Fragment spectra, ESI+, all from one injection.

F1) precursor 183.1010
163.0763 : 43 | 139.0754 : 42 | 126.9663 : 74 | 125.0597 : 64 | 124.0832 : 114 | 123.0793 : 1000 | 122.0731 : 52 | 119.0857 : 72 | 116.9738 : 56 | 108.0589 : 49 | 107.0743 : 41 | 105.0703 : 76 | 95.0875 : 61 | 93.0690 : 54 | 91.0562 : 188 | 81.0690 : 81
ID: Tentative composition C10H15O3+. A better scan would help confirm this. Elutes at 632 s.

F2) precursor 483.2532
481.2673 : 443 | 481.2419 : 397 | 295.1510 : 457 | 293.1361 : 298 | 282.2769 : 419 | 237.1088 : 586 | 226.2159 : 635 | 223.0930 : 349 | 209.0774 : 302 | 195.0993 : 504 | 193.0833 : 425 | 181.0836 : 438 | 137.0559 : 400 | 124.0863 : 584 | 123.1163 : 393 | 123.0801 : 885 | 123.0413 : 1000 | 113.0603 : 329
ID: Not annotated. Elutes at 624 s.

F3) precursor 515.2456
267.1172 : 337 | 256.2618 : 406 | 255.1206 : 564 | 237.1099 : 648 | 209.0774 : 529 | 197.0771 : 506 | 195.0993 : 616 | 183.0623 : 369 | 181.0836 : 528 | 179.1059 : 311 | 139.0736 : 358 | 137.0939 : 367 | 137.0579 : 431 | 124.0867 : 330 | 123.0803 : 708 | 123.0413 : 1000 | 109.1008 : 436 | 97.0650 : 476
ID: Tentative composition C21H35N6O9+. The call may need more than this one scan. Elutes at 627 s.
Annotated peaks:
97.0650 C6H9O+
109.1008 C8H13+
124.0867 C6H10N3+
137.0939 C4H13N2O3+

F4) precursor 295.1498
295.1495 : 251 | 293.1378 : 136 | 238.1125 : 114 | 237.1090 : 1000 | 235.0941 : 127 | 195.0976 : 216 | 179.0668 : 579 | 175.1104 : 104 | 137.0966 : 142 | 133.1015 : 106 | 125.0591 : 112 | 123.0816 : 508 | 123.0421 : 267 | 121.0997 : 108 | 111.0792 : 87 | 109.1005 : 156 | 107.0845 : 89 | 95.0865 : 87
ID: Tentative composition C14H24NaO5+. A better scan would help confirm this. Elutes at 606 s.
Annotated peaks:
95.0865 C7H11+
111.0792 C5H12NaO+ loss of C9H12O4
123.0421 C5H8NaO2+ loss of C9H16O3
133.1015 C10H13+ loss of C4H11NaO5
137.0966 C9H13O+ loss of C5H11NaO4
175.1104 C10H16NaO+ loss of C4H8O4
235.0941 C11H16NaO4+ loss of C3H8O
237.1090 C11H18NaO4+ loss of C3H6O
295.1495 C14H24NaO5+ precursor

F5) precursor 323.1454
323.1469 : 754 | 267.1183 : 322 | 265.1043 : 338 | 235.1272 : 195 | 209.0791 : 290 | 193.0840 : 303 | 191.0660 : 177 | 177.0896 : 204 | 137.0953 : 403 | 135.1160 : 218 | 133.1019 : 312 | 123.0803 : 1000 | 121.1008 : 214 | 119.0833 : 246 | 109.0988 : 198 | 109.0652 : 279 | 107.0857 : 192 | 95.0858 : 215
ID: Precursor loses C6H10O4 to 177.0896. Small ions: 133.1019 C10H13+, 95.0858 C7H11+. Elutes at 620 s.

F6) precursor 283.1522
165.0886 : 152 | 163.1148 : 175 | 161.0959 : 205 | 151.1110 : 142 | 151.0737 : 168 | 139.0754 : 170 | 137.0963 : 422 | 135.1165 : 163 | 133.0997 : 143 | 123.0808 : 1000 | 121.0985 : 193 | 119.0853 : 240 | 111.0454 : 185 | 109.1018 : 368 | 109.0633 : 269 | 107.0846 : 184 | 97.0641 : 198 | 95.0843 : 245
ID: [M+H]+ of C15H22O5, probably artemisinin, CC1CCC2C(C)C(=O)OC3OC4(C)CCC1C32OO4. Elutes at 627 s.
Chance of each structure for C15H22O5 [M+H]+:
0.72 artemisinin, CC1CCC2C(C)C(=O)OC3OC4(C)CCC1C32OO4
0.05 CC1CCC2CC(=O)OC3(C)OC4(C)CCC1C23OO4
0.04 CC1CCC23OOC(C)(O2)C2OC3(C1)C(C)C(=O)C2C
0.03 CC1COC2OC3(C)CCC4C(C)C(=O)CC1C24OO3
0.16 something else
Annotated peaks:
97.0641 C6H9O+ loss of C9H14O4
107.0846 C8H11+ loss of C7H12O5
109.1018 C8H13+ loss of C7H10O5
111.0454 C6H7O2+ loss of C9H16O3
119.0853 C9H11+ loss of C6H12O5
135.1165 C10H15+ loss of C5H8O5
137.0963 C9H13O+ loss of C6H10O4
139.0754 C8H11O2+ loss of C7H12O3
151.1110 C10H15O+ loss of C5H8O4
161.0959 C11H13O+ loss of C4H10O4

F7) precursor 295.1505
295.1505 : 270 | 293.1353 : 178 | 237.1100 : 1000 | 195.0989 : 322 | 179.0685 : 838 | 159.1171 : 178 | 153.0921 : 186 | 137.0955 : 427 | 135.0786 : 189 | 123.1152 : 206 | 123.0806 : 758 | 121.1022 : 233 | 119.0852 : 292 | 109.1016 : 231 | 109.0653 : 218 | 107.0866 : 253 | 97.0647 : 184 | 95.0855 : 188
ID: Tentative composition C14H24NaO5+. A better scan would help confirm this. Elutes at 637 s.
Annotated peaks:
95.0855 C7H11+
97.0647 C6H9O+ loss of C8H15NaO4
107.0866 C8H11+ loss of C6H13NaO5
109.0653 C7H9O+ loss of C7H15NaO4
109.1016 C8H13+ loss of C6H11NaO5
119.0852 C9H11+ loss of C5H13NaO5
121.1022 C9H13+ loss of C5H11NaO5
135.0786 C7H12NaO+ loss of C7H12O4
153.0921 C9H13O2+ loss of C5H11NaO3
159.1171 C12H15+ loss of C2H9NaO5
179.0685 C8H12NaO3+ loss of C6H12O2
195.0989 C9H16NaO3+ loss of C5H8O2
237.1100 C11H18NaO4+ loss of C3H6O
295.1505 C14H24NaO5+ precursor

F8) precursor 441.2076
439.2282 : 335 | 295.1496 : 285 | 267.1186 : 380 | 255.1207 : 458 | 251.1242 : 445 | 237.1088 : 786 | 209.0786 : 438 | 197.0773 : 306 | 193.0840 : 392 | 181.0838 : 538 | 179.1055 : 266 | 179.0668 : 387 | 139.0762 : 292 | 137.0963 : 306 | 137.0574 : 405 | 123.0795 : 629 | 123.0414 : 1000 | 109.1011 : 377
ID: C20H34NaO9+; most likely C20H34O9 as [M+Na]+. No structure assigned. A better scan would help confirm this. Elutes at 608 s.
Annotated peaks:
109.1011 C8H13+
123.0414 C5H8NaO2+
137.0963 C9H13O+
139.0762 C8H11O2+
179.0668 C8H12NaO3+
179.1055 C9H16NaO2+
181.0838 C8H14NaO3+
193.0840 C9H14NaO3+
197.0773 C8H14NaO4+
209.0786 C9H14NaO4+
237.1088 C11H18NaO4+
251.1242 C12H20NaO4+ loss of C8H14O5
255.1207 C11H20NaO5+ loss of C9H14O4

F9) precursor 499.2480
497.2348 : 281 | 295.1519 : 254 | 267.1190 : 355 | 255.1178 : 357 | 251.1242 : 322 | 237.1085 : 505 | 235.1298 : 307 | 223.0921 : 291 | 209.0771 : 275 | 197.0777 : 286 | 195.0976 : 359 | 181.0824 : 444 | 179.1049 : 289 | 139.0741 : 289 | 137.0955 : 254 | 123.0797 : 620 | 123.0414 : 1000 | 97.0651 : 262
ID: No confident match or formula. Elutes at 611 s.

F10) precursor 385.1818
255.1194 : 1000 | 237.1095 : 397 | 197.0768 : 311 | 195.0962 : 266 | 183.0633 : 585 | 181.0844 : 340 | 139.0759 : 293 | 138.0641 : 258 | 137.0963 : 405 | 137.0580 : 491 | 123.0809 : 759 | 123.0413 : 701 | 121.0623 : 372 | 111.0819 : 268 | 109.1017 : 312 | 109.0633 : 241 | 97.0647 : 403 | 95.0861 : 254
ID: Small ions: 111.0819 C7H11O+, 109.1017 C8H13+, 95.0861 C7H11+. Elutes at 630 s.

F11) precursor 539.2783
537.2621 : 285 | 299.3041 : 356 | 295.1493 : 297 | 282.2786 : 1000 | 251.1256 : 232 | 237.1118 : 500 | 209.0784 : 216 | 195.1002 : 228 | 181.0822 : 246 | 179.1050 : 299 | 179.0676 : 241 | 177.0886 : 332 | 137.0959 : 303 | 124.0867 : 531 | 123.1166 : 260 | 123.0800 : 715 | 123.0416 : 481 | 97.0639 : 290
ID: No annotation. Elutes at 636 s.

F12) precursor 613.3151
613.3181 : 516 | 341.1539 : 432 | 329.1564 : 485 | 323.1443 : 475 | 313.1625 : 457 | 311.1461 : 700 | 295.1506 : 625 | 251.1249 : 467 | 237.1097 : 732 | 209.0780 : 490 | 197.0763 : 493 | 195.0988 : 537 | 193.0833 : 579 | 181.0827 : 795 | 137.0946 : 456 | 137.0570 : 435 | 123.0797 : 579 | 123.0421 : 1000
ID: Not annotated. Elutes at 611 s.

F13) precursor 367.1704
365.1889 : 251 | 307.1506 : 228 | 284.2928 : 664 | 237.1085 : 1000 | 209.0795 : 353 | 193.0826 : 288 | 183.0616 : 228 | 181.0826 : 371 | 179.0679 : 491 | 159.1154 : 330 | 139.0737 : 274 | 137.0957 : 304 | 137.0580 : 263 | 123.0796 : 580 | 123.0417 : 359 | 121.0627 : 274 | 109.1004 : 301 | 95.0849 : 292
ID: Precursor loses C2H4O2 to 307.1506. Elutes at 602 s.

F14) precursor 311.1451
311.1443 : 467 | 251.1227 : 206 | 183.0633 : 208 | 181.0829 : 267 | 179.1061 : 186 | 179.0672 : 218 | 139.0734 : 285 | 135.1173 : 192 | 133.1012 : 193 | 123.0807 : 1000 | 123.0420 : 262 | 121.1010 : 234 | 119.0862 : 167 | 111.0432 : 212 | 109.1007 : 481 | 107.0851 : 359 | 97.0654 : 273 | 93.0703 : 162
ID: Tentative composition C14H24NaO6+. The call may need more than this one scan. Elutes at 614 s.
Annotated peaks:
93.0703 C7H9+
97.0654 C6H9O+
107.0851 C8H11+
109.1007 C8H13+
119.0862 C9H11+ loss of C5H13NaO6
121.1010 C9H13+ loss of C5H11NaO6
123.0420 C5H8NaO2+ loss of C9H16O4
133.1012 C10H13+ loss of C4H11NaO6
135.1173 C10H15+ loss of C4H9NaO6
139.0734 C6H12NaO2+ loss of C8H12O4
179.0672 C8H12NaO3+ loss of C6H12O3
181.0829 C8H14NaO3+ loss of C6H10O3
183.0633 C7H12NaO4+ loss of C7H12O2
311.1443 C14H24NaO6+ precursor

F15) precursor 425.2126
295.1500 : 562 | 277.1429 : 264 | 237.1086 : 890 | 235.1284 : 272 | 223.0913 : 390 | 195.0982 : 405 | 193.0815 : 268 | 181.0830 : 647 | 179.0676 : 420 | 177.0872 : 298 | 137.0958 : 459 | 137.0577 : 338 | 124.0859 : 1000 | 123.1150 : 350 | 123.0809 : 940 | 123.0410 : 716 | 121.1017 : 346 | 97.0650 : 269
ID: Tentative composition C20H34NaO8+. A better scan would help confirm this. Elutes at 637 s.
Annotated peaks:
97.0650 C6H9O+
121.1017 C9H13+
123.0410 C5H8NaO2+
137.0958 C9H13O+
179.0676 C8H12NaO3+
181.0830 C8H14NaO3+
195.0982 C9H16NaO3+
237.1086 C11H18NaO4+ loss of C9H16O4
277.1429 C14H22NaO4+ loss of C6H12O4
295.1500 C14H24NaO5+ loss of C6H10O3

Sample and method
Sample origin: Homo sapiens
Acquired on: maXis
Study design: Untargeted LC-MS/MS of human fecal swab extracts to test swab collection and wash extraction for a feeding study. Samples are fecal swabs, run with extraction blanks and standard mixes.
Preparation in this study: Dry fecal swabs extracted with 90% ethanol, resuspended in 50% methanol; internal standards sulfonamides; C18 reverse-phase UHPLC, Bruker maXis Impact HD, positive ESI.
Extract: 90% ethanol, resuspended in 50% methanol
Material: feces (swab extract)
Method: C18 RP-UHPLC, positive ESI, Bruker maXis Impact HD
Project: feeding study
Accession: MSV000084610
